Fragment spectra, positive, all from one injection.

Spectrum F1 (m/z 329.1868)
main peaks [above 10% of base peak]: 94.0289 [C5H4NO+] 148.0764 [C9H10NO+] 185.1635 208.0981 [C11H14NO3+] 213.1652 [C16H21+] 329.1871 [precursor]
other peaks [below 10%]: 95.0821 121.0566 151.1221 [C9H15N2+] 163.0355 178.0974 198.0765 209.0938 242.0531 269.0578 289.0440 311.1396 325.0695
Call: C19H25N2O3+; most likely C19H24N2O3 as [M+H]+. No structure assigned. Estimated probability 0.83. RT 3.6 min.
Candidates for C19H24N2O3 [M+H]+, with the chance of each: 0.04 N-[2-(3,4-dimethoxyphenyl)ethyl]-4-(dimethylamino)benzamide, COc1ccc(CCNC(=O)c2ccc(N(C)C)cc2)cc1OC | 0.03 CN(C)c1ccc(C(=O)c2ccc(N(CCO)CCO)cc2)cc1 | 0.03 COc1ccccc1C(CNC(=O)c1cccc(N(C)C)c1)OC | 0.90 not listed

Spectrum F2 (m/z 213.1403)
main peaks [above 10% of base peak]: 122.0833 [C7H10N2+•] 213.1392 [precursor]
other peaks [below 10%]: 121.0758 [C7H9N2+ loss of C7H8] 123.0874 135.0944
Call: C14H17N2+; most likely C14H16N2 as [M+H]+. No structure assigned. This scan alone may not settle the call. Estimated probability 0.88. RT 3.6 min.

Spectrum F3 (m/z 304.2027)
main peaks [above 10% of base peak]: 218.0876 219.0968 248.1406 [C13H18N3O2+ loss of C4H8] 275.1607 304.2036 [precursor]
other peaks [below 10%]: 177.0900 [C9H11N3O+•] 190.1059 191.0738 191.1189 [C11H15N2O+] 220.1062 247.8344 249.1444 260.1042 263.1470 269.1268 276.1462 276.2021 302.1941
Call: Ion formula probably C17H26N3O2+. Estimated probability 0.60. RT 3.6 min.

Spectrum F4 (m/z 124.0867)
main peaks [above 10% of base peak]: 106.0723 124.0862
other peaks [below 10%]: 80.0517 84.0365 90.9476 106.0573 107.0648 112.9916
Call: Ion formula C6H10N3+; adduct and structure open. This scan alone may not settle the call. RT 3.7 min.

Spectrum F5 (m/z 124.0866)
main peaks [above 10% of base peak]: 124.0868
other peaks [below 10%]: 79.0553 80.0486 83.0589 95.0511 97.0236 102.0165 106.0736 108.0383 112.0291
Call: Ion formula C6H10N3+; adduct and structure open. This scan alone may not settle the call. RT 3.8 min.

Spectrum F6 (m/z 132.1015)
main peaks [above 10% of base peak]: 86.0963 [C5H12N+ loss of CH2O2] 132.1024 [precursor]
other peaks [below 10%]: 74.9346 90.9434 99.0201
Call: C6H14NO2+; most likely C6H13NO2 as [M+H]+. No structure assigned. This scan alone may not settle the call. Estimated probability 0.74. RT 3.8 min.
Candidates for C6H13NO2 [M+H]+, with the chance of each: 0.25 Leucine, CC(C)CC(N)C(=O)O | 0.75 not listed

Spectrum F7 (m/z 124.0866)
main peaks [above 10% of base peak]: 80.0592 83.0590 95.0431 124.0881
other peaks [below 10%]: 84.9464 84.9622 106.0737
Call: Ion formula C6H10N3+; adduct and structure open. This scan alone may not settle the call. RT 3.8 min.

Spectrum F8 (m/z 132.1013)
main peaks [above 10% of base peak]: 86.0959 [C5H12N+ loss of CH2O2] 87.1008 132.1013 [precursor]
other peaks [below 10%]: 87.9530 93.0196 98.0038 112.9915 122.0201
Call: C6H14NO2+; most likely C6H13NO2 as [M+H]+. No structure assigned. This scan alone may not settle the call. Estimated probability 0.75. RT 3.8 min.
Candidates for C6H13NO2 [M+H]+, with the chance of each: 0.46 Leucine, CC(C)CC(N)C(=O)O | 0.04 Isoleucine, CCC(C)C(N)C(=O)O | 0.50 not listed

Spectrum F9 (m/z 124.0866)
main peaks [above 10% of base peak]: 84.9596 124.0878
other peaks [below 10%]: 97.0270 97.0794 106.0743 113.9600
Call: Ion formula C6H10N3+; adduct and structure open. This scan alone may not settle the call. RT 3.8 min.

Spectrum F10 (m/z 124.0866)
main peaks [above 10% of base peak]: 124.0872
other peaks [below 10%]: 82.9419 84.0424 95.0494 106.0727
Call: Ion formula probably C6H10N3+. This scan alone may not settle the call. RT 3.8 min.

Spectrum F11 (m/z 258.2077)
main peaks [above 10% of base peak]: 86.0962 [C5H12N+] 127.1119 [C8H15O+] 132.1024 [C6H14NO2+] 212.2031
other peaks [below 10%]: 87.1060 97.0657 [C6H9O+] 109.1088 162.0631 211.1388 213.2034 234.1106 236.1202 240.1801 252.9165 258.2080 [precursor]
Call: C14H28NO3+; most likely C14H27NO3 as [M+H]+. No structure assigned. Likely class: Carboxylic acids and derivatives. This scan alone may not settle the call. Estimated probability 0.85. RT 3.8 min.
Candidates for C14H27NO3 [M+H]+, with the chance of each: 0.12 Leu-C8:0, CCCCCCCC(=O)NC(CC(C)C)C(=O)O | 0.07 2-(octanoylamino)hexanoic acid, CCCCCCCC(=O)NC(CCCC)C(=O)O | 0.06 2-(3,5-dimethylhexanoylamino)hexanoic acid, CCCCC(NC(=O)CC(C)CC(C)C)C(=O)O | 0.75 not listed

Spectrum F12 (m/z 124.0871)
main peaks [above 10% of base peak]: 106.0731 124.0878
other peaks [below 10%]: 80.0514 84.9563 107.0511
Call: Ion formula probably C6H10N3+. RT 3.8 min.

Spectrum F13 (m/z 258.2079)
main peaks [above 10% of base peak]: 86.0965 [C5H12N+] 87.0992 127.1123 [C8H15O+] 132.1019 [C6H14NO2+]
other peaks [below 10%]: 142.9522 212.2034 258.2085 [precursor]
Call: C14H28NO3+; most likely C14H27NO3 as [M+H]+. No structure assigned. Likely class: Carboxylic acids and derivatives. This scan alone may not settle the call. Estimated probability 0.87. RT 3.9 min.

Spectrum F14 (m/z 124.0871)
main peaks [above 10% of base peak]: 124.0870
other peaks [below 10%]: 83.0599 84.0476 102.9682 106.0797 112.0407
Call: Ion formula probably C6H10N3+. RT 3.9 min.

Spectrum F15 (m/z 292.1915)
main peaks [above 10% of base peak]: 120.0814 [C8H10N+] 127.1157 166.0863 [C9H12NO2+] 167.0899
other peaks [below 10%]: 80.9443 87.0250 98.0607 [C5H8NO+] 98.9877 121.0847 125.0392 181.0170 210.8249 219.0362 242.9971 250.9448 258.9416 264.0439 277.0910
Call: Likely Phe-C8:0, CCCCCCCC(=O)NC(Cc1ccccc1)C(=O)O or a close isomer (C17H25NO3, [M+H]+). This scan alone may not settle the call. Estimated probability 0.70. RT 3.9 min.
Candidates for C17H25NO3 [M+H]+, with the chance of each: 0.38 Phe-C8:0, CCCCCCCC(=O)NC(Cc1ccccc1)C(=O)O | 0.62 not listed

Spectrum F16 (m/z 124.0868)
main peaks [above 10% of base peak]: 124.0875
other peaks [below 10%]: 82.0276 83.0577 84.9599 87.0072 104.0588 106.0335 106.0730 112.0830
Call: Ion formula C6H10N3+; adduct and structure open. This scan alone may not settle the call. RT 3.9 min.

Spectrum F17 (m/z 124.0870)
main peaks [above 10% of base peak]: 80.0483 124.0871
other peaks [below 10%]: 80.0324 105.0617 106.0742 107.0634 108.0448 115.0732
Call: C6H10N3+; most likely C6H9N3 as [M+H]+. No structure assigned. RT 3.9 min.

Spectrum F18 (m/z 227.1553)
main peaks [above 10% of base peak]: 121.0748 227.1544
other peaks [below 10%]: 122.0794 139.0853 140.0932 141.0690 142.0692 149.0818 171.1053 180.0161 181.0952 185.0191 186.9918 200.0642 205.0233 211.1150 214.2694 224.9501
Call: C15H19N2+; most likely C15H18N2 as [M+H]+. No structure assigned. RT 3.9 min.

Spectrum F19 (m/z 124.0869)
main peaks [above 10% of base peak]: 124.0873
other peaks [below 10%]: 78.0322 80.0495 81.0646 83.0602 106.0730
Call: C6H10N3+; most likely C6H9N3 as [M+H]+. No structure assigned. RT 4.0 min.

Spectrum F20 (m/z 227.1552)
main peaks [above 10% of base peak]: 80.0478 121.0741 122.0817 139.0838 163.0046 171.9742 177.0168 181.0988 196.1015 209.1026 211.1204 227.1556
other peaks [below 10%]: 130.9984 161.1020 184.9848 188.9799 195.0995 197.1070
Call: Ion formula C15H19N2+; adduct and structure open. This scan alone may not settle the call. Much of the strong signal is not assigned to this ion. RT 4.0 min.

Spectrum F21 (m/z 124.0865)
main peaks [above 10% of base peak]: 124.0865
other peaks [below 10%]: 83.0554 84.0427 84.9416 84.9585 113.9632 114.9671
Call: Ion formula probably C6H10N3+. This scan alone may not settle the call. RT 4.0 min.

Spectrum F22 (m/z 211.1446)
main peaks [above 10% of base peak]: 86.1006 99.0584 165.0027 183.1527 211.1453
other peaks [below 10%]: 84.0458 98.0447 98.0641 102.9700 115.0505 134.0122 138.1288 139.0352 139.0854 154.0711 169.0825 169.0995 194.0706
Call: Ion formula C11H19N2O2+; adduct and structure open. RT 4.1 min.

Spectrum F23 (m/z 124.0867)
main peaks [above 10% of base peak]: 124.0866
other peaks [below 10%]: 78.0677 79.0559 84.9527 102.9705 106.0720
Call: Ion formula probably C6H10N3+. RT 4.1 min.

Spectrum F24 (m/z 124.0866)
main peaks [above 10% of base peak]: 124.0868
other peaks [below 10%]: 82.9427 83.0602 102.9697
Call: Ion formula probably C6H10N3+. RT 4.5 min.

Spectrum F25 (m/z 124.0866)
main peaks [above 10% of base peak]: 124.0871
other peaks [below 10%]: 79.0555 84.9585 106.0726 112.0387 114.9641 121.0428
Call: Ion formula C6H10N3+; adduct and structure open. This scan alone may not settle the call. RT 4.5 min.

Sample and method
Sample origin: Escherichia coli
Acquired on: maXis 4G
Preparation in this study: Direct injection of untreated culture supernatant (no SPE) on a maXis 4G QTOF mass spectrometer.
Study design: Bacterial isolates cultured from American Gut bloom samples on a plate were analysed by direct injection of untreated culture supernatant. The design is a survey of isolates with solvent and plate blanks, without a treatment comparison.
Material: culture supernatant
Setting: American Gut bloom isolates
Method: direct injection, maXis 4G
Extract: untreated, no SPE
Title: AMG Bloom Attack untreated supernatant
Keywords: bloom, bacteria, cultures
